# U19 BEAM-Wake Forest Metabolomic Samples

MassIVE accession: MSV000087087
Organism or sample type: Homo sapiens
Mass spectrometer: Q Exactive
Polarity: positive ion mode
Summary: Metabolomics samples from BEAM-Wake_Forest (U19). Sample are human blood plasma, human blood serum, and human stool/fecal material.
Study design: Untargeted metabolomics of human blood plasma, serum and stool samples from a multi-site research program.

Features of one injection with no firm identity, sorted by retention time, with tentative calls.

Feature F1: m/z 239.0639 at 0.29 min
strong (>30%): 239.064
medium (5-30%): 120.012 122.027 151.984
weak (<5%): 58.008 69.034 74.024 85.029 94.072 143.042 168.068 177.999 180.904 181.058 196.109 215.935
Ion formula C8H12N2NaO5+; adduct and structure open. Another ion of the same compound would help confirm this.

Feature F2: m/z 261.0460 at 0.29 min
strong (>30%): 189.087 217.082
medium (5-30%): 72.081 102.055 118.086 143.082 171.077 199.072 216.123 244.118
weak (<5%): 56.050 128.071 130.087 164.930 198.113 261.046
Unknown.

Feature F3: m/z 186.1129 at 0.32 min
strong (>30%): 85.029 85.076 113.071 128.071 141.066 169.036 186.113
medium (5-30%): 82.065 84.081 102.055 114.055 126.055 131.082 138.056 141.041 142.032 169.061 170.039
C9H16NO3+; most likely C9H15NO3 as [M+H]+. No structure assigned. Some main peaks are unassigned, so the spectrum may be mixed.

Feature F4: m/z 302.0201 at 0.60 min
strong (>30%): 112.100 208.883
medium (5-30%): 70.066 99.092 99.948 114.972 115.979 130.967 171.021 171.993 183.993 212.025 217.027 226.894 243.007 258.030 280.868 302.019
By mass alone: 99.092 C5H11N2+, 70.066 C4H8N+. Commonly read as 70.066 (proline immonium), though other structures fit.

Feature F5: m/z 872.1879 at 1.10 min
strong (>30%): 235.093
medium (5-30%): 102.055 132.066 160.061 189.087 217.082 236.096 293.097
By mass alone: 160.061 C6H10NO4+, 132.066 C5H10NO3+, 102.055 C4H8NO2+.

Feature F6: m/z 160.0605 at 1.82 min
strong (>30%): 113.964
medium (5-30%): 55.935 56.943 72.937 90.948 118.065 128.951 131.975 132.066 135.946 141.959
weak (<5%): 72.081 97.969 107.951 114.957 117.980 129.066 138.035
Ion formula C6H10NO4+; adduct and structure open. This scan alone may not settle the call. Some main peaks are unassigned, so the spectrum may be mixed.

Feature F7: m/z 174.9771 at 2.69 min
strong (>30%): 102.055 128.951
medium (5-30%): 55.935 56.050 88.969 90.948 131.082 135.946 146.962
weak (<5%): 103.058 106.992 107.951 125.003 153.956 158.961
Reads as inorganic or metal-containing ion. (p = 0.80)

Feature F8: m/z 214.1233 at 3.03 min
strong (>30%): 214.123 [C14H16NO+ precursor]
medium (5-30%): 88.076 [C4H10NO+] 97.065 [C6H9O+] 99.044 100.112 109.101 [C8H13+] 123.081 [C8H11O+] 186.092 [C12H12NO+]
weak (<5%): 57.034 [C3H5O+] 83.050 [C5H7O+] 95.086 [C7H11+] 121.101 [C9H13+] 143.154 149.961 176.787 192.004 194.027 199.975
C14H16NO+; most likely C14H15NO as [M+H]+. No structure assigned. This scan alone may not settle the call. (p = 0.80)

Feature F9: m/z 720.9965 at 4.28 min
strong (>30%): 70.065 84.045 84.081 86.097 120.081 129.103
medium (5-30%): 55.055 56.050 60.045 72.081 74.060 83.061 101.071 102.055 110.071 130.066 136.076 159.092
By mass alone: 159.092 C10H11N2+, 136.076 C8H10NO+, 130.066 C9H8N+, 129.103 C6H13N2O+, 120.081 C8H10N+, 110.071 C5H8N3+, 102.055 C4H8NO2+, 101.071 C4H9N2O+, 86.097 C5H12N+, 84.081 C5H10N+, 84.045 C4H6NO+, 83.061 C4H7N2+, 74.060 C3H8NO+, 72.081 C4H10N+, 70.065 C4H8N+, 60.045 C2H6NO+, 56.050 C3H6N+, 55.055 C4H7+. Commonly read as 159.092 (tryptophan immonium), 120.081 (phenylalanine immonium), 110.071 (histidine immonium), though other structures fit.

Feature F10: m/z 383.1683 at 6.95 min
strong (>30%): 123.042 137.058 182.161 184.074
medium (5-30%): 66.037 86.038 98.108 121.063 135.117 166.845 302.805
By mass alone: 135.117 C10H15+. Ranked ion formulas (unconfirmed): C17H28NaO8+ 0.40.
